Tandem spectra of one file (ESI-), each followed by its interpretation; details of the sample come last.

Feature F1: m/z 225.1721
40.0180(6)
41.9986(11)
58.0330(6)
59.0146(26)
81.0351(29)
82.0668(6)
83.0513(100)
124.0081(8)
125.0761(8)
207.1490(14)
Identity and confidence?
Low-mass fragments fit 40.0180 C2H2N-. Tentative formulas, best first: C11H21N4O- (score 0.49, explains 57%). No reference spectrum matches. Observed at 609 s.

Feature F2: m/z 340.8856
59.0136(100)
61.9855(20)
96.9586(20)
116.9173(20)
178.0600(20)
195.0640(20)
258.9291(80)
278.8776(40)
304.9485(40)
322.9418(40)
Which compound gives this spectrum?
Low-mass fragments fit 59.0136 C2H3O2-. Formula: undetermined. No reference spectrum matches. Observed at 589 s.

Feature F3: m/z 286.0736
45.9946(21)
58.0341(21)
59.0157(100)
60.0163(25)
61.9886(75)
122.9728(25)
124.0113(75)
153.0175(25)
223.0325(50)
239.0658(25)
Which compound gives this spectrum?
Low-mass fragments fit 59.0157 C2H3O2-. Formula: undetermined. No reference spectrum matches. The spectrum may be mixed. Observed at 606 s.

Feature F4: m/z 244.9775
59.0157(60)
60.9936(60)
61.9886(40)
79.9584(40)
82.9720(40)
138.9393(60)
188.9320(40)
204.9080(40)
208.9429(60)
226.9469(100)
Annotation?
Low-mass fragments fit 59.0157 C2H3O2-. Formula: undetermined. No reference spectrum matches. Observed at 603 s.

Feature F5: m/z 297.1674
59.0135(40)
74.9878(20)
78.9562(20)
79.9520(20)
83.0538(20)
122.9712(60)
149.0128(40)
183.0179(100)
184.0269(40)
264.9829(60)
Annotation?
Low-mass fragments fit 59.0135 C2H3O2-. Formula: undetermined. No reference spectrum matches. Observed at 608 s.

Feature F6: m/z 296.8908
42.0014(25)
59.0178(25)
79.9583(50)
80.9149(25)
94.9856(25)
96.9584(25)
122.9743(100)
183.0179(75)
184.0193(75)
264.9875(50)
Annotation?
Formula: undetermined. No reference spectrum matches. The spectrum may be mixed. Observed at 604 s.

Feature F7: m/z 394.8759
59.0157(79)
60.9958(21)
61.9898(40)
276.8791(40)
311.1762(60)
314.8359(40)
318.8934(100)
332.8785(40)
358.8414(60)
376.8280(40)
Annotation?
Low-mass fragments fit 59.0157 C2H3O2-. Formula: undetermined. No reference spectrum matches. Observed at 590 s.

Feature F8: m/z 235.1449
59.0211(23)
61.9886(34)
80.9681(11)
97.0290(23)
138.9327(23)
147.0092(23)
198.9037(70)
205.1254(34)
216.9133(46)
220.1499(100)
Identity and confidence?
Formula: undetermined. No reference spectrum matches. Observed at 602 s.

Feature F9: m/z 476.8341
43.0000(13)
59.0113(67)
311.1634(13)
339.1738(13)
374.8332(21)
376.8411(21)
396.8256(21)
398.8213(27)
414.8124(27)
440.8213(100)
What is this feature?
Precursor loses 2 H2O to 440.8213. Formula: undetermined. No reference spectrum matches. Observed at 591 s.

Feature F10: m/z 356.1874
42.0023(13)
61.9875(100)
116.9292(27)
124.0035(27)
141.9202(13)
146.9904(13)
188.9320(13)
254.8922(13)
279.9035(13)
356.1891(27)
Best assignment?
Tentative formulas, best first: C21H26NO4- (score 0.09, explains 23%). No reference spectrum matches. Observed at 602 s.

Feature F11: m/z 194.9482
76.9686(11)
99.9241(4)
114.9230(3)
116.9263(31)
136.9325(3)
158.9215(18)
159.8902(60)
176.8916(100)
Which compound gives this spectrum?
Likely inorganic or metal-containing ion. (p = 0.80). Observed at 586 s.

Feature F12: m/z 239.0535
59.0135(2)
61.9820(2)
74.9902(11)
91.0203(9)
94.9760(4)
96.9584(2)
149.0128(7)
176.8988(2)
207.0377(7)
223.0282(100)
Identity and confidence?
Tentative formulas, best first: C11H11O6- (score 0.31, explains 33%). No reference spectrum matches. Observed at 605 s.

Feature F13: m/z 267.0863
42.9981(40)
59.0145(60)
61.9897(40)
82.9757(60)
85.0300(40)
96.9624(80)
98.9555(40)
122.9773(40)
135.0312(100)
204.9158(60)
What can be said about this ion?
Low-mass fragments fit 59.0145 C2H3O2-. Formula: undetermined. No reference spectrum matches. Observed at 612 s.

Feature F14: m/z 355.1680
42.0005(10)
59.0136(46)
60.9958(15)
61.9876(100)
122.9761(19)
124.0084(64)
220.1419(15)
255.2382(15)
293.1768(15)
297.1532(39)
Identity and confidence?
Low-mass fragments fit 59.0136 C2H3O2-. Tentative formulas, best first: C17H27N2O4S- (score 0.09, explains 50%). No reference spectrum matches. Observed at 651 s.

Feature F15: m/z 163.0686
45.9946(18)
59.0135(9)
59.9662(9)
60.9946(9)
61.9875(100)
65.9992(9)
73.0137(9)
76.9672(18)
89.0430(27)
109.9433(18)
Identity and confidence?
Formula: undetermined. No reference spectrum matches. Observed at 610 s.

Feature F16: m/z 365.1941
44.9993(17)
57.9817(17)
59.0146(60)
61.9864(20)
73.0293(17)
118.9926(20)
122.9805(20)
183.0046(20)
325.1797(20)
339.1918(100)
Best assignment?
Low-mass fragments fit 73.0293 C3H5O2-, 59.0146 C2H3O2-. Formula: undetermined. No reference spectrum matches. Observed at 607 s.

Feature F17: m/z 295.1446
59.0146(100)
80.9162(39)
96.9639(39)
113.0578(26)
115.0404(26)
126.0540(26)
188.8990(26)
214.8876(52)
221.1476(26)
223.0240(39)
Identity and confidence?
Precursor loses C2H2O3 to 221.1476. Low-mass fragments fit 59.0146 C2H3O2-. Formula: undetermined. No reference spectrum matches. Observed at 605 s.

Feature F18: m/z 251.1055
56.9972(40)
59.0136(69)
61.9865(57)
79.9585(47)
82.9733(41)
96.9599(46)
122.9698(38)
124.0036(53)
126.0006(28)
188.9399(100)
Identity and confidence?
Low-mass fragments fit 59.0136 C2H3O2-, 56.9972 C2HO2-. Formula: undetermined. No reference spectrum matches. Observed at 709 s.

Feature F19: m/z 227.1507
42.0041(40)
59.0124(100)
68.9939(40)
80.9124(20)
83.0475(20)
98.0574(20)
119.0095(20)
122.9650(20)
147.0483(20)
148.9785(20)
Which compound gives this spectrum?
Formula: undetermined. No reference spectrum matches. Observed at 606 s.

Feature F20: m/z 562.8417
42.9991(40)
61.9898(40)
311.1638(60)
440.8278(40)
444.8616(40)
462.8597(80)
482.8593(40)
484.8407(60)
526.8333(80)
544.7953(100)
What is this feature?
Formula: undetermined. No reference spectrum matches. Observed at 587 s.

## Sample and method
Sample origin: Haliotis discus hannai
Mass spectrometer: ABI Sciex 5600 TripleTOF
Run details: material: hepatopancreas; method: negative ion mode, HILIC; acclimation: 30 °C for 62 days; treatment: 31 °C acute heat for 3 hours; chromatography: HILIC; Acquity UPLC BEH Amide (100 x 2.1mm, 1.7µm); heat exposure: group H exposure to 31°C for 3hours
Data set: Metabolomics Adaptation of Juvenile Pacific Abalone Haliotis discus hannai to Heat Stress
